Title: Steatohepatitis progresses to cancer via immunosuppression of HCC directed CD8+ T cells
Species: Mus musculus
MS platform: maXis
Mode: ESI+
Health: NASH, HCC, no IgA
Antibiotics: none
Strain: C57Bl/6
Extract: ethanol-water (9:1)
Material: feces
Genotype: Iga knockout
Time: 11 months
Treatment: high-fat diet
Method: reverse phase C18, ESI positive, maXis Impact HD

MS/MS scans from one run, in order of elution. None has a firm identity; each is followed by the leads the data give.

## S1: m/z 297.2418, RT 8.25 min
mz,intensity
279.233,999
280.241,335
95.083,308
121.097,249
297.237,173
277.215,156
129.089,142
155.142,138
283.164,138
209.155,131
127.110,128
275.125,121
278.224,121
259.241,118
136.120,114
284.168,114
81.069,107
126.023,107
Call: Ion formula C18H33O3+; adduct and structure open.

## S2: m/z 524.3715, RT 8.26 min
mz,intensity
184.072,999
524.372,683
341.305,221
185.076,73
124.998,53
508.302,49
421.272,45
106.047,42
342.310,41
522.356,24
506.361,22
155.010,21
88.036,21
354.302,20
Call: Formula: undetermined. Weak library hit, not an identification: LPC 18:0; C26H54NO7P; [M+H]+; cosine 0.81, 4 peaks.

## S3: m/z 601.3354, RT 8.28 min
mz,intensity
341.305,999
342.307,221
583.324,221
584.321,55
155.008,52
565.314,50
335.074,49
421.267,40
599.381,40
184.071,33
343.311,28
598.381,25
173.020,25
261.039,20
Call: Best ion formula, uncertain: C27H54O12P+. This scan alone may not settle the call.

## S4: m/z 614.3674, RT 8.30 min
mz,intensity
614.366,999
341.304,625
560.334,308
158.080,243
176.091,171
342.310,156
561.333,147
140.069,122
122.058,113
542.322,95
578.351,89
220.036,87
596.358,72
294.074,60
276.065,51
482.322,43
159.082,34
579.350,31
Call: Losses from the precursor: 3 H2O to 560.334. Formula: undetermined. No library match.

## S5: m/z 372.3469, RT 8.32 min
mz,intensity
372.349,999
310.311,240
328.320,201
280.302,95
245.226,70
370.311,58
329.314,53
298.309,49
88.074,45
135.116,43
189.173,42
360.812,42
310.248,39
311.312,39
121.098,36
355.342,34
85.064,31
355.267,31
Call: Low-mass fragments fit 135.116 C10H15+. Formula: undetermined. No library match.

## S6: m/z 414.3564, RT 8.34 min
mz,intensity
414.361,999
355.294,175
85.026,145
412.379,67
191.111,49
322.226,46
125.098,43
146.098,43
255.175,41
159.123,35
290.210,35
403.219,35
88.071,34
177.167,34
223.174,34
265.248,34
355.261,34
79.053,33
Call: Low-mass fragments fit 159.123 C6H15N4O+. Formula: undetermined. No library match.

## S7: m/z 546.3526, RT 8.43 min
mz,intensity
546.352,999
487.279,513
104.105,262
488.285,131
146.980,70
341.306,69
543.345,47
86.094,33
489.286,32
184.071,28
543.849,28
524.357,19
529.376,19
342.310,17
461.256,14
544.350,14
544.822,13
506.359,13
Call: Ion formula C26H54NNaO7P+; adduct and structure open. This scan alone may not settle the call.

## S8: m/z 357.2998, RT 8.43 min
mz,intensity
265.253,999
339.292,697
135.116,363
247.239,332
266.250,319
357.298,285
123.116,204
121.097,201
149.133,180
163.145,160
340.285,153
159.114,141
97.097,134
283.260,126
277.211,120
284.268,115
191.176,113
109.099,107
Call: Ion formula C21H41O4+; adduct and structure open. This scan alone may not settle the call.

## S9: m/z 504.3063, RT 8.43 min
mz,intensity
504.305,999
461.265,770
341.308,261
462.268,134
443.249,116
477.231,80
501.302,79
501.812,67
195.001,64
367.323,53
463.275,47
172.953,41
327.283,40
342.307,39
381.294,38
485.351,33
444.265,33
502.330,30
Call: Ion formula C23H48NNaO7P+; adduct and structure open. This scan alone may not settle the call.

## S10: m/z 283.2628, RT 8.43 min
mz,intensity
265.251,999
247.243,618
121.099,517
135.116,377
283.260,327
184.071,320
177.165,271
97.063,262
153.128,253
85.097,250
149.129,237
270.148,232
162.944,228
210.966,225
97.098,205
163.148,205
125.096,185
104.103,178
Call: Losses from the precursor: H2O to 265.251. Formula: undetermined. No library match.

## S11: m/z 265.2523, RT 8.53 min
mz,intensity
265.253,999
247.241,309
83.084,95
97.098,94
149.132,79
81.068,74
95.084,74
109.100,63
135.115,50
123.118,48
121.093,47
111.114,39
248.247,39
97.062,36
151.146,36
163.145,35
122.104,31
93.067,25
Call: Losses from the precursor: H2O to 247.241. Low-mass fragments fit 149.132 C11H17+, 135.115 C10H15+, 109.100 C8H13+, 95.084 C7H11+. Formula: undetermined. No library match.

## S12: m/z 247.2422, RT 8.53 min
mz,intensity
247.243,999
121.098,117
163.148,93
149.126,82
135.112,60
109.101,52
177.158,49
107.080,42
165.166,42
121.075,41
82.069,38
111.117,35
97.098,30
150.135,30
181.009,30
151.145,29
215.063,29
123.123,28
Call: Low-mass fragments fit 163.148 C12H19+, 109.101 C8H13+. Formula: undetermined. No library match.

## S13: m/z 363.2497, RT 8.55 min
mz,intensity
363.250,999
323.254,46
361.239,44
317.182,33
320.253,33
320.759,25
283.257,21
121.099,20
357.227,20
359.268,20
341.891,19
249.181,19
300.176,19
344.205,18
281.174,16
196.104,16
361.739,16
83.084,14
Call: Best ion formula, uncertain: C20H36NaO4+. This scan alone may not settle the call.

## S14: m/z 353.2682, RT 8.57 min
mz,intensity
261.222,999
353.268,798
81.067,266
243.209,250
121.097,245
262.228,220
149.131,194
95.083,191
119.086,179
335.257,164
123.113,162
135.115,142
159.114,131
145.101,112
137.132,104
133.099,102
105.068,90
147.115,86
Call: Low-mass fragments fit 149.131 C11H17+, 147.115 C11H15+, 145.101 C11H13+, 135.115 C10H15+. Formula: undetermined. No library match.

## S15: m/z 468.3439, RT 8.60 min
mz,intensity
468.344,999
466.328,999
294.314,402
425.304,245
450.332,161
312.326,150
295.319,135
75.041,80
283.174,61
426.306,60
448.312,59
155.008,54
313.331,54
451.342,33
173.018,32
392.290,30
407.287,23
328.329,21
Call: Losses from the precursor: H2O to 450.332. Candidate ion formulas, none certain: C23H51NO6P+ (45% of fragment height). Top candidate: [M+H]+ of C23H50NO6P. Assuming C23H51NO6P+: fragments: 450.332 C23H49NO5P+, 294.314 C20H40N+. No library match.
